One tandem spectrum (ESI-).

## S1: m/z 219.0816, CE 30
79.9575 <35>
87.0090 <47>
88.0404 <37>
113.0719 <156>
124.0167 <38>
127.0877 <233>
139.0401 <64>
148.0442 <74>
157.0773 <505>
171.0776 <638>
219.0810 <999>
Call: Ion C8H15N2O3S-, likely [M-H]- of C8H16N2O3S; structure open. Confidence 0.76. tR 1.7 min.
Peak formulas, by exact mass: 219.0810 precursor | 171.0776 C7H11N2O3- (CH4S lost) | 148.0442 C5H10NO2S- (C3H5NO lost) | 139.0401 C7H7O3- (CH8N2S lost) | 127.0877 C6H11N2O- (C2H4O2S lost) | 113.0719 C5H9N2O- (C3H6O2S lost) | 88.0404 C3H6NO2- (C5H9NOS lost) | 87.0090 C3H3O3- (C5H12N2S lost)
Possible structures for C8H16N2O3S [M-H]- (probability): Alanyl-methionine, CSCCC(NC(=O)C(C)N)C(=O)O: 46% | 2-(ethylcarbamoylamino)-4-methylsulfanylbutanoic acid, CCNC(=O)NC(CCSC)C(=O)O: 9% | not listed: 45%

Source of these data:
Mass spectrometer: Thermo Scientific Q Exactive Plus
Repository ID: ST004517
